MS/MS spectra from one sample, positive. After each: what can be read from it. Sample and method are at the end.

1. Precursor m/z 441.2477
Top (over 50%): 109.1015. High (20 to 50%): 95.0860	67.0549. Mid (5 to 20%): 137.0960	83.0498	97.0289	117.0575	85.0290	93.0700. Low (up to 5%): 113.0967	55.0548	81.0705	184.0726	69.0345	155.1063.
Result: By mass alone: 109.1015 C8H13+, 97.0289 C5H5O2+, 95.0860 C7H11+, 93.0700 C7H9+, 85.0290 C4H5O2+, 83.0498 C5H7O+, 67.0549 C5H7+. No confident formula. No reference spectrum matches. tR 633 s.

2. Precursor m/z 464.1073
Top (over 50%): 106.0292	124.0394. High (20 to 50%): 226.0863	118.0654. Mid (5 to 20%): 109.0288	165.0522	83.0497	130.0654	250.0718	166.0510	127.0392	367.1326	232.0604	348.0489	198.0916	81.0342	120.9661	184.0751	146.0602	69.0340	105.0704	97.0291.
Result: By mass alone: 130.0654 C9H8N+, 127.0392 C6H7O3+, 118.0654 C8H8N+, 109.0288 C6H5O2+, 105.0704 C8H9+, 97.0291 C5H5O2+, 83.0497 C5H7O+, 81.0342 C5H5O+, 69.0340 C4H5O+. Ranked ion formulas (unconfirmed): C22H23N3NaO3S2+ (100% of fragment height). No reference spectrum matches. tR 632 s.

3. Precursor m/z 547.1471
Top (over 50%): 83.0497 [C5H7O+]. High (20 to 50%): 124.0395 [C6H6NO2+]	106.0291 [C6H4NO+]	55.0550 [C4H7+]	166.0498 [C8H8NO3+]	330.0374 [C12H13NO8P+]. Mid (5 to 20%): 226.0859. Low (up to 5%): 109.0285 [C6H5O2+]	184.0748 [C5H15NO4P+]	232.0607.
Result: [M+H]+ of C25H27N2O10P; a weak lead is CC=C(C)C(=O)OC1C(OP(=O)(O)O)C(O)C(COC(=O)c2cccnc2)OC1n1ccc2ccccc21 or something close to it. tR 637 s.
Ranked candidates for C25H27N2O10P [M+H]+: 25% CC=C(C)C(=O)OC1C(OP(=O)(O)O)C(O)C(COC(=O)c2cccnc2)OC1n1ccc2ccccc21 | 10% CC=C(C)C(=O)OCC1OC(n2ccc3ccccc32)C(OC(=O)c2cccnc2)C(OP(=O)(O)O)C1O | 65% other

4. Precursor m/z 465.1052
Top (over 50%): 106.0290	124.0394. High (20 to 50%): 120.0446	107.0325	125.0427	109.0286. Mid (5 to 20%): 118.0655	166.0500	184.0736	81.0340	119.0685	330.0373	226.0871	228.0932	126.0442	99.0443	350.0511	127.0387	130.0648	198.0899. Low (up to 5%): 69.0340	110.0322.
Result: By mass alone: 124.0394 C6H6NO2+, 118.0655 C8H8N+, 109.0286 C6H5O2+, 99.0443 C5H7O2+, 81.0340 C5H5O+. No confident formula. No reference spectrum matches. tR 633 s.

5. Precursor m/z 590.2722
Top (over 50%): 136.0757 [C8H10NO+]. High (20 to 50%): 98.9846 [H4O4P+]	195.1743 [C13H23O+]	177.1637 [C13H21+]. Mid (5 to 20%): 121.1014 [C9H13+]	95.0860 [C7H11+]	97.0290 [C5H5O2+]	127.0391 [C6H7O3+]	184.0734 [C5H15NO4P+]	135.1169 [C10H15+]	225.0154	91.0546 [C7H7+]	81.0704 [C6H9+]. Low (up to 5%): 119.0491 [C8H7O+]	69.0342 [C4H5O+]	107.0860 [C8H11+]	97.0652	145.0497	81.0341	109.1018.
Result: Tentative composition C27H45NO11P+. tR 638 s.

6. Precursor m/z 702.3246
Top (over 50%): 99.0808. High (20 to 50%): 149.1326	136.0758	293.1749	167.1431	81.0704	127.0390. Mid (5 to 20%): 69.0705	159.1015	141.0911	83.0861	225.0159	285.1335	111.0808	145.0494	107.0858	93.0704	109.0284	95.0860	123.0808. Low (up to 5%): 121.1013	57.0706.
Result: By mass alone: 149.1326 C11H17+, 123.0808 C8H11O+, 111.0808 C7H11O+, 107.0858 C8H11+, 99.0808 C6H11O+, 95.0860 C7H11+, 93.0704 C7H9+, 83.0861 C6H11+, 81.0704 C6H9+, 69.0705 C5H9+. No confident formula. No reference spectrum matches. tR 650 s.

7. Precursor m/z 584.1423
Top (over 50%): 120.0446 [C7H6NO+]. Mid (5 to 20%): 166.0498 [C8H8NO3+]	124.0394 [C6H6NO2+]	106.0290 [C6H4NO+]	330.0373 [C14H8N3O7+].
Result: [M+H]+ of C27H26N3O10P; a weak lead is Nc1ccccc1C(=O)OC1C(OP(=O)(O)O)C(O)C(COC(=O)c2cccnc2)OC1n1ccc2ccccc21 or something close to it. tR 633 s.
Ranked candidates for C27H26N3O10P [M+H]+: 41% Nc1ccccc1C(=O)OC1C(OP(=O)(O)O)C(O)C(COC(=O)c2cccnc2)OC1n1ccc2ccccc21 | 11% Nc1ccccc1C(=O)OCC1OC(n2ccc3ccccc32)C(OC(=O)c2cccnc2)C(OP(=O)(O)O)C1O | 48% other

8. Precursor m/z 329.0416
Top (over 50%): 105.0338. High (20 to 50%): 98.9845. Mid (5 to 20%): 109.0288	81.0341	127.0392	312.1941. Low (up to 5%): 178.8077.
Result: Ranked ion formulas (unconfirmed): C13H14O8P+ (86% of fragment height); C18H10NaO5+ (86% of fragment height). The first would be C13H13O8P as [M+H]+. Assuming C13H14O8P+: peaks explained: 127.0392 C6H7O3+, 109.0288 C6H5O2+, 105.0338 C7H5O+, 98.9845 H4O4P+, 81.0341 C5H5O+. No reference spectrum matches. tR 651 s.

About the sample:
Organism: Caenorhabditis elegans
Instrument: Q Exactive HF
Method: MS2 acquisition: inc1
Material: worm body (endo-metabolome)
Genotype: wild type (N2)
Project: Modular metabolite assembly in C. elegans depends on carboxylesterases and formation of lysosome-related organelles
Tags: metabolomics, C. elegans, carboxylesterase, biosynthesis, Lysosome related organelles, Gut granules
